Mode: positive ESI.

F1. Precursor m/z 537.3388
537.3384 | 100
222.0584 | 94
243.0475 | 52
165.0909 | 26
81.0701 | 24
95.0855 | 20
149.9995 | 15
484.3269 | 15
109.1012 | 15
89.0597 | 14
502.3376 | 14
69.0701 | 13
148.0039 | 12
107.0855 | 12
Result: By mass alone: 109.1012 C8H13+, 107.0855 C8H11+, 95.0855 C7H11+, 89.0597 C4H9O2+, 81.0701 C6H9+, 69.0701 C5H9+. No formula scored well. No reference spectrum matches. tR 5.5 min.

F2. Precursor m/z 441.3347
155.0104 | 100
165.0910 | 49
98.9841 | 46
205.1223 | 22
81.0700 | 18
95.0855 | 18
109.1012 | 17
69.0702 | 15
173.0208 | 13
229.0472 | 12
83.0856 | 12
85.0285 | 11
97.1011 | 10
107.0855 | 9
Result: The ion is C29H45O3+. This scan alone may not settle the call. Some main peaks are unassigned, so the spectrum may be mixed. tR 5.5 min.

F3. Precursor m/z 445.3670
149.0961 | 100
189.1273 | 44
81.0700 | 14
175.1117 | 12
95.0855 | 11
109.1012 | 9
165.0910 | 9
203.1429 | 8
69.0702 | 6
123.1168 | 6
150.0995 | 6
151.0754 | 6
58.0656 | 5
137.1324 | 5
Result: Likely formula C29H48O3 ([M+H]+, ion C29H49O3+). Class: Prenol lipids. Confidence 0.70. tR 5.5 min.
Peak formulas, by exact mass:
  203.1429: C14H19O+
  189.1273: C13H17O+
  175.1117: C12H15O+
  165.0910: C10H13O2+
  151.0754: C9H11O2+
  149.0961: C10H13O+
  137.1324: C10H17+
  123.1168: C9H15+
  109.1012: C8H13+
  95.0855: C7H11+
  81.0700: C6H9+
  69.0702: C5H9+
Ranked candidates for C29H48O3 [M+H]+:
  Cc1cc(C)c2c(c1C)OC(C)(CCCC(C)CCCC(C)CCCC(C)C(=O)O)CC2 (in silico), p=0.12
  something else, p=0.88

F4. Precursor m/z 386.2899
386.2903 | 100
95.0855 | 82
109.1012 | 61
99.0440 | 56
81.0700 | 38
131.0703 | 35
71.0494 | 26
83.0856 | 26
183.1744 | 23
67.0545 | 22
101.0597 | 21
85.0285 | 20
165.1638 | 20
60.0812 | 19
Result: Likely formula C21H39NO5 ([M+H]+, ion C21H40NO5+). Confidence 0.70. tR 5.6 min.
Peak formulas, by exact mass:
  386.2903: C21H40NO5+ (precursor)
  183.1744: C12H23O+
  165.1638: C12H21+
  131.0703: C6H11O3+
  109.1012: C8H13+
  101.0597: C5H9O2+
  99.0440: C5H7O2+
  95.0855: C7H11+
  85.0285: C4H5O2+
  83.0856: C6H11+
  81.0700: C6H9+
  71.0494: C4H7O+
  67.0545: C5H7+
  60.0812: C3H10N+
Ranked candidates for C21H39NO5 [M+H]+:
  CCCCC=CCCCCCC(O)CC(=O)OC(CCC(=O)[O-])[N+](C)(C)C (in silico), p=0.10
  something else, p=0.90

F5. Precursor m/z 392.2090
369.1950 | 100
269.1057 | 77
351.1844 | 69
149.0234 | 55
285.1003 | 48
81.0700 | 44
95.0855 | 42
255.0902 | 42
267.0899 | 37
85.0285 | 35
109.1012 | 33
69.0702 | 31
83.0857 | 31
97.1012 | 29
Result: By mass alone: 109.1012 C8H13+, 97.1012 C7H13+, 95.0855 C7H11+, 85.0285 C4H5O2+, 83.0857 C6H11+, 81.0700 C6H9+, 69.0702 C5H9+. No formula scored well. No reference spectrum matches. tR 5.6 min.

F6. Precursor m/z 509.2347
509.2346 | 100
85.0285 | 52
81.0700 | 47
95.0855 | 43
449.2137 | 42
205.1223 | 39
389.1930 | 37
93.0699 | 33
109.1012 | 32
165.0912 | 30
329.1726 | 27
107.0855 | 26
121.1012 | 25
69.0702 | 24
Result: Likely formula C24H38O10 ([M+Na]+, ion C24H38NaO10+). Confidence 0.85. tR 5.6 min.
Peak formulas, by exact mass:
  509.2346: C24H38NaO10+ (precursor)
  449.2137: C22H34NaO8+ loss of C2H4O2
  389.1930: C20H30NaO6+
  329.1726: C18H26NaO4+
  205.1223: C13H17O2+
  165.0912: C10H13O2+
  109.1012: C8H13+
  107.0855: C8H11+
  95.0855: C7H11+
  93.0699: C7H9+
  85.0285: C4H5O2+
  81.0700: C6H9+
  69.0702: C5H9+

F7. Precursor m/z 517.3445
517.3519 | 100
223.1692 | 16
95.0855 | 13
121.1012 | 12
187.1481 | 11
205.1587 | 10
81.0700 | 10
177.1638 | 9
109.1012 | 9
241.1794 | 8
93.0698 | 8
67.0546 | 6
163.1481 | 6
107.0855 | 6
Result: By mass alone: 163.1481 C12H19+, 109.1012 C8H13+, 107.0855 C8H11+, 95.0855 C7H11+, 93.0698 C7H9+, 81.0700 C6H9+, 67.0546 C5H7+. No formula scored well. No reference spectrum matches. tR 5.6 min.

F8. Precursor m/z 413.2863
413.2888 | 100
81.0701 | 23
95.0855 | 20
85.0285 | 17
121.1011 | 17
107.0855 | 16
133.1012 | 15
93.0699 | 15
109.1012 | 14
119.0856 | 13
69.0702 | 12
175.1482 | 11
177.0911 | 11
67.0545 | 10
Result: Tentative composition C23H41O6+. tR 5.6 min.
Peak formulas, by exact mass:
  413.2888: C23H41O6+ (precursor)
  177.0911: C11H13O2+
  175.1482: C13H19+
  119.0856: C9H11+
  109.1012: C8H13+
  107.0855: C8H11+
  95.0855: C7H11+
  93.0699: C7H9+
  85.0285: C4H5O2+
  81.0701: C6H9+
  69.0702: C5H9+
  67.0545: C5H7+

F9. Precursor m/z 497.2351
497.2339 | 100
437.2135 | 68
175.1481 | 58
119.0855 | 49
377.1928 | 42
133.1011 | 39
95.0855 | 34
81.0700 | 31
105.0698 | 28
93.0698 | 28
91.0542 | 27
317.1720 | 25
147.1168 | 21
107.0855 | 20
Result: Mass differences fit C2H4O2 to 437.2135, C6H12O6 to 317.1720. By mass alone: 147.1168 C11H15+, 119.0855 C9H11+, 107.0855 C8H11+, 105.0698 C8H9+, 95.0855 C7H11+, 93.0698 C7H9+, 91.0542 C7H7+, 81.0700 C6H9+. Commonly read as 91.0542 (benzyl or tropylium), though other structures fit. Candidate ion formulas, none certain: C20H37N2O12+, score 0.11; C23H38NaO10+, score 0.09. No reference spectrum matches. tR 5.6 min.

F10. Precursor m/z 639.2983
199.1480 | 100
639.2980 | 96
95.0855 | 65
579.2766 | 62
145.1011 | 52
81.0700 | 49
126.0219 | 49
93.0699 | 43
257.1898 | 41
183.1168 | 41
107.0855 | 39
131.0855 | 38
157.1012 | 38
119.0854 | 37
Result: Likely formula C30H48O13 ([M+Na]+, ion C30H48NaO13+). This ion alone may not settle the call. Confidence 0.82. tR 5.6 min.
Peak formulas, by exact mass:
  639.2980: C30H48NaO13+ (precursor)
  579.2766: C28H44NaO11+ loss of C2H4O2
  257.1898: C18H25O+
  199.1480: C15H19+
  183.1168: C14H15+
  157.1012: C12H13+
  145.1011: C11H13+
  131.0855: C10H11+
  119.0854: C9H11+
  107.0855: C8H11+
  95.0855: C7H11+
  93.0699: C7H9+
  81.0700: C6H9+

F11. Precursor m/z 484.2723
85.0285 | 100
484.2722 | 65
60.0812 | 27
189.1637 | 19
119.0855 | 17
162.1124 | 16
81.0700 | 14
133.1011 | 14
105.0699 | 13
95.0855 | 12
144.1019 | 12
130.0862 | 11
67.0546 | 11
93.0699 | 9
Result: Candidate ion formulas, none certain: C25H42NO6S+, score 0.82; C21H42NO11+, score 0.13. If C25H42NO6S+: peaks explained: 189.1637 C14H21+, 162.1124 C7H16NO3+, 144.1019 C7H14NO2+, 130.0862 C6H12NO2+, 119.0855 C9H11+, 105.0699 C8H9+, 95.0855 C7H11+, 93.0699 C7H9+, 85.0285 C4H5O2+, 81.0700 C6H9+, 67.0546 C5H7+, 60.0812 C3H10N+. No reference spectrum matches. tR 5.6 min.

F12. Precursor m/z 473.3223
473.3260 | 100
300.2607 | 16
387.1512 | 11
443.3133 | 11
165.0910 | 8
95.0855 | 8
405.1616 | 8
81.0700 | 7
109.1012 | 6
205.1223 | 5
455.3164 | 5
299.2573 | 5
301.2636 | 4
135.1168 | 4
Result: Mass differences fit CH2O to 443.3133. By mass alone: 135.1168 C10H15+, 109.1012 C8H13+, 95.0855 C7H11+, 81.0700 C6H9+. No formula scored well. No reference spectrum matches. tR 5.6 min.

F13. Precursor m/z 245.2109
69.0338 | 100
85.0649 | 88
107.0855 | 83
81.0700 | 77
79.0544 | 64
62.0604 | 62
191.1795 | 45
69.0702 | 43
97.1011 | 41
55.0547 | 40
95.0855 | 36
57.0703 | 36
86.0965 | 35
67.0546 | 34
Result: Mass differences fit 3 H2O to 191.1795. By mass alone: 97.1011 C7H13+, 85.0649 C5H9O+, 69.0702 C5H9+, 57.0703 C4H9+, 55.0547 C4H7+. No formula scored well. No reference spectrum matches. tR 5.7 min.

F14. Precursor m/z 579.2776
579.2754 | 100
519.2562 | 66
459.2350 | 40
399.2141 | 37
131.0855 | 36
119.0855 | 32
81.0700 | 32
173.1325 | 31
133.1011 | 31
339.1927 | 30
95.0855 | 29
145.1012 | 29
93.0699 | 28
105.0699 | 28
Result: Tentative composition C28H44NaO11+. Confidence 0.59. tR 5.7 min.
Peak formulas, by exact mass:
  579.2754: C28H44NaO11+ (precursor)
  519.2562: C26H40NaO9+ loss of C2H4O2
  459.2350: C24H36NaO7+
  399.2141: C22H32NaO5+
  339.1927: C20H28NaO3+
  173.1325: C13H17+
  145.1012: C11H13+
  131.0855: C10H11+
  119.0855: C9H11+
  105.0699: C8H9+
  95.0855: C7H11+
  93.0699: C7H9+
  81.0700: C6H9+

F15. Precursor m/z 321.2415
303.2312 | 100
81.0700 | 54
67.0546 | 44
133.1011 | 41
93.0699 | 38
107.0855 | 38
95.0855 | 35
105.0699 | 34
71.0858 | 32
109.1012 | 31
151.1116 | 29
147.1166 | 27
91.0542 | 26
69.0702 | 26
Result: Mass differences fit H2O to 303.2312. By mass alone: 147.1166 C11H15+, 109.1012 C8H13+, 107.0855 C8H11+, 105.0699 C8H9+, 95.0855 C7H11+, 93.0699 C7H9+, 91.0542 C7H7+, 81.0700 C6H9+, 71.0858 C5H11+, 69.0702 C5H9+, 67.0546 C5H7+. Commonly read as 91.0542 (benzyl or tropylium), though other structures fit. No formula scored well. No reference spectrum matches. tR 5.7 min.

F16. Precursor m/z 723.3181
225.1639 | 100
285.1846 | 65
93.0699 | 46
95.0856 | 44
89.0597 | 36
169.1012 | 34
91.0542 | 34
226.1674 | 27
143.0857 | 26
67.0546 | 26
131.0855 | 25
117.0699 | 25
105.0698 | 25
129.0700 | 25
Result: Tentative composition C34H52NaO15+. This ion alone may not settle the call. Confidence 0.64. tR 5.7 min.
Peak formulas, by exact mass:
  285.1846: C19H25O2+
  225.1639: C17H21+
  169.1012: C13H13+
  143.0857: C11H11+
  131.0855: C10H11+
  129.0700: C10H9+
  117.0699: C9H9+
  105.0698: C8H9+
  95.0856: C7H11+
  93.0699: C7H9+
  91.0542: C7H7+
  89.0597: C4H9O2+
  67.0546: C5H7+

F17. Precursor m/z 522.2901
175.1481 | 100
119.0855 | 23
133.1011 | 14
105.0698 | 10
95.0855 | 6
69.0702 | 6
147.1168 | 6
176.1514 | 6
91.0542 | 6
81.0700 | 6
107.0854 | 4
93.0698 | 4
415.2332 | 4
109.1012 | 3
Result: Likely formula C24H40O11 ([M+NH4]+, ion C24H44NO11+). Confidence 0.77. tR 5.7 min.
Peak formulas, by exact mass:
  175.1481: C13H19+
  147.1168: C11H15+
  119.0855: C9H11+
  107.0854: C8H11+
  105.0698: C8H9+
  95.0855: C7H11+
  91.0542: C7H7+
  81.0700: C6H9+
  69.0702: C5H9+

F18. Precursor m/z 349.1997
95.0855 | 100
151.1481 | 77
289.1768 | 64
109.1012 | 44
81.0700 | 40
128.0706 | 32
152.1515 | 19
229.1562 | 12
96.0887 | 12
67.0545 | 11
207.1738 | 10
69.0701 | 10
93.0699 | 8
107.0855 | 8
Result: By mass alone: 151.1481 C11H19+, 128.0706 C6H10NO2+, 109.1012 C8H13+, 107.0855 C8H11+, 95.0855 C7H11+, 93.0699 C7H9+, 81.0700 C6H9+, 69.0701 C5H9+, 67.0545 C5H7+. No formula scored well. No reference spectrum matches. tR 5.7 min.

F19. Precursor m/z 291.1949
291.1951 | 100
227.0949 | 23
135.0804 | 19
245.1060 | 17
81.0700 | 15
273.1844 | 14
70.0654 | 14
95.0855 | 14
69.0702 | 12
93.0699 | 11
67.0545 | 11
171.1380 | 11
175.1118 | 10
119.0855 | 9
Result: Mass differences fit H2O to 273.1844. By mass alone: 135.0804 C9H11O+, 119.0855 C9H11+, 95.0855 C7H11+, 93.0699 C7H9+, 81.0700 C6H9+, 70.0654 C4H8N+, 69.0702 C5H9+, 67.0545 C5H7+. Commonly read as 70.0654 (proline immonium), though other structures fit. No formula scored well. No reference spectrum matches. tR 5.8 min.

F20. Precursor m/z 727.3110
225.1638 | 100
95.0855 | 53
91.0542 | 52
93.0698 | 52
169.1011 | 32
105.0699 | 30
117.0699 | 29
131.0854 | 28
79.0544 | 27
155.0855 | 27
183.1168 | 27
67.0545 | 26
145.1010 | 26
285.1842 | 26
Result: By mass alone: 169.1011 C13H13+, 155.0855 C12H11+, 145.1010 C11H13+, 131.0854 C10H11+, 117.0699 C9H9+, 105.0699 C8H9+, 95.0855 C7H11+, 93.0698 C7H9+, 91.0542 C7H7+, 79.0544 C6H7+, 67.0545 C5H7+. Commonly read as 91.0542 (benzyl or tropylium), though other structures fit. Candidate ion formulas, none certain: C42H47O11+, score 0.48; C30H51N2O18+, score 0.14. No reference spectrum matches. tR 5.8 min.

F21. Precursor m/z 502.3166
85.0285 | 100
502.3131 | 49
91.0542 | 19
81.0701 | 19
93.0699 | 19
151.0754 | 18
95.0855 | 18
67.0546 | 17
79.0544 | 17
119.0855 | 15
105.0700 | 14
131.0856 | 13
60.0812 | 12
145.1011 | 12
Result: Tentatively the lipid CAR 22:7;O2 (C29H43NO6, [M+H]+). Confidence 0.73. tR 5.8 min.
Peak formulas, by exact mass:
  502.3131: C29H44NO6+ (precursor)
  151.0754: C9H11O2+
  145.1011: C11H13+
  131.0856: C10H11+
  119.0855: C9H11+
  105.0700: C8H9+
  95.0855: C7H11+
  93.0699: C7H9+
  91.0542: C7H7+
  85.0285: C4H5O2+
  81.0701: C6H9+
  79.0544: C6H7+
  67.0546: C5H7+
  60.0812: C3H10N+

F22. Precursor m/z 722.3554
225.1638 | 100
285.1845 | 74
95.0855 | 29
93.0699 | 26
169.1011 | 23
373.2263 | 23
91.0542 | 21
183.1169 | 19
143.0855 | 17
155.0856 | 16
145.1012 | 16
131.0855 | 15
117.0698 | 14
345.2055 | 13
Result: By mass alone: 169.1011 C13H13+, 155.0856 C12H11+, 145.1012 C11H13+, 143.0855 C11H11+, 131.0855 C10H11+, 117.0698 C9H9+, 95.0855 C7H11+, 93.0699 C7H9+, 91.0542 C7H7+. Commonly read as 91.0542 (benzyl or tropylium), though other structures fit. Candidate ion formulas, none certain: C33H56NO16+, score 0.20; C40H52NO11+, score 0.09. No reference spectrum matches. tR 5.8 min.

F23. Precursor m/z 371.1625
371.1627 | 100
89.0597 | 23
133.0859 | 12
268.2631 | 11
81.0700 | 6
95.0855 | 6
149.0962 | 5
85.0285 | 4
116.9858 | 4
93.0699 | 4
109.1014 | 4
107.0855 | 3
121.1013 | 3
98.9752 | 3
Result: By mass alone: 149.0962 C10H13O+, 109.1014 C8H13+, 107.0855 C8H11+, 95.0855 C7H11+, 93.0699 C7H9+, 89.0597 C4H9O2+, 85.0285 C4H5O2+, 81.0700 C6H9+. Commonly read as 89.0597 (polyethylene glycol unit), though other structures fit. No formula scored well. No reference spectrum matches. tR 5.8 min.

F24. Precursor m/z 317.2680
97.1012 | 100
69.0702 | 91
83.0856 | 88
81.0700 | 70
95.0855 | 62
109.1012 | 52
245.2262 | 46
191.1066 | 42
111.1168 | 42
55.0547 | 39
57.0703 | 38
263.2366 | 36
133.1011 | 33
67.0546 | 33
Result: [M+H]+ of C18H36O4; probably 9,10-Dihydroxystearic acid, CCCCCCCCC(O)C(O)CCCCCCCC(=O)O or a near isomer. Class: Fatty Acyls. Confidence 0.83. tR 5.8 min.
Peak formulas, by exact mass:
  263.2366: C18H31O+ loss of 3 H2O
  245.2262: C18H29+ loss of H8O4
  111.1168: C8H15+
  109.1012: C8H13+
  97.1012: C7H13+
  95.0855: C7H11+
  83.0856: C6H11+
  81.0700: C6H9+
  69.0702: C5H9+
  67.0546: C5H7+
  57.0703: C4H9+
  55.0547: C4H7+

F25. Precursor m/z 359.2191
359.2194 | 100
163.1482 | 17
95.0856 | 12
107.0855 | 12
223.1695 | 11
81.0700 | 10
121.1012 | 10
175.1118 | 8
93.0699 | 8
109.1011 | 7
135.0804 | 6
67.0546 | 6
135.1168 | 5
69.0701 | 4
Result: Likely formula C20H32O4 ([M+Na]+, ion C20H32NaO4+). Confidence 0.82. tR 5.8 min.
Peak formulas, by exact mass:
  359.2194: C20H32NaO4+ (precursor)
  223.1695: C14H23O2+
  175.1118: C12H15O+
  163.1482: C12H19+
  135.1168: C10H15+
  135.0804: C9H11O+
  109.1011: C8H13+
  107.0855: C8H11+
  95.0856: C7H11+
  93.0699: C7H9+
  81.0700: C6H9+
  69.0701: C5H9+
  67.0546: C5H7+

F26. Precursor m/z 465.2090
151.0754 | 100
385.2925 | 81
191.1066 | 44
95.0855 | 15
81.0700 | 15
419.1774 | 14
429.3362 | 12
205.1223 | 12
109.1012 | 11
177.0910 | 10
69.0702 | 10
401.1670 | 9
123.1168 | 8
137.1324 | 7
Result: By mass alone: 137.1324 C10H17+, 123.1168 C9H15+, 109.1012 C8H13+, 95.0855 C7H11+, 81.0700 C6H9+, 69.0702 C5H9+. No formula scored well. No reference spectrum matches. tR 5.8 min.

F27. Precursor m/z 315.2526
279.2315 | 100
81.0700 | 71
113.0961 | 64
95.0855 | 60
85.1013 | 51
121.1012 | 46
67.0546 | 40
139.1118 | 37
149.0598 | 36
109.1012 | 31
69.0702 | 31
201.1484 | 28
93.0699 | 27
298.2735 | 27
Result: Likely formula C18H34O4 ([M+H]+, ion C18H35O4+). Class: Fatty Acyls. Confidence 0.90. tR 5.8 min.
Peak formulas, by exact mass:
  279.2315: C18H31O2+ loss of 2 H2O
  201.1484: C11H21O3+
  139.1118: C9H15O+
  113.0961: C7H13O+
  109.1012: C8H13+
  95.0855: C7H11+
  93.0699: C7H9+
  85.1013: C6H13+
  81.0700: C6H9+
  69.0702: C5H9+
  67.0546: C5H7+

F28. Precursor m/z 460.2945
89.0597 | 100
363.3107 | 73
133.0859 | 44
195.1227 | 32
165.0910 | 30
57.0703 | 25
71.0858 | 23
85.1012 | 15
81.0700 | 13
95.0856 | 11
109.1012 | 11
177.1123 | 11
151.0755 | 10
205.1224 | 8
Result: [M+NH4]+ of C20H42O8S; a weak lead is CCCCCCCCCCCCOCCOCCOCCOCCOS(=O)(=O)O or something close to it. Class: Organic sulfuric acids and derivatives. Confidence 0.53. tR 5.8 min.
Peak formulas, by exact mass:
  363.3107: C20H43O5+ loss of H3NO3S
  205.1224: C13H17O2+
  195.1227: C8H19O5+
  177.1123: C8H17O4+
  165.0910: C10H13O2+
  151.0755: C9H11O2+
  109.1012: C8H13+
  95.0856: C7H11+
  89.0597: C4H9O2+
  85.1012: C6H13+
  81.0700: C6H9+
  71.0858: C5H11+
  57.0703: C4H9+
Ranked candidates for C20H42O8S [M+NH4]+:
  CCCCCCCCCCCCOCCOCCOCCOCCOS(=O)(=O)O, p=0.53
  something else, p=0.47

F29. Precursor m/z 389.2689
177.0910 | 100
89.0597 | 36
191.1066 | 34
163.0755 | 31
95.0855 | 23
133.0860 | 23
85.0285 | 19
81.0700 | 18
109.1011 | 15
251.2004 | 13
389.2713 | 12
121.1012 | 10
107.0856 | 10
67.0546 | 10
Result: Tentative composition C24H37O4+. Confidence 0.53. tR 5.9 min.
Peak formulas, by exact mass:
  389.2713: C24H37O4+ (precursor)
  251.2004: C16H27O2+
  191.1066: C12H15O2+
  177.0910: C11H13O2+
  163.0755: C10H11O2+
  109.1011: C8H13+
  107.0856: C8H11+
  95.0855: C7H11+
  85.0285: C4H5O2+
  81.0700: C6H9+
  67.0546: C5H7+

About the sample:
Species: Homo sapiens
Instrument: Q Exactive
Study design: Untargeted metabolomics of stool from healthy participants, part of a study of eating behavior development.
Extract: ethanol-water (9:1)
Material: stool
Method: C18 RP-UHPLC, Q Exactive, positive mode
Clinical group: healthy
Dataset: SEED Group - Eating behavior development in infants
Keywords: Metabolomics
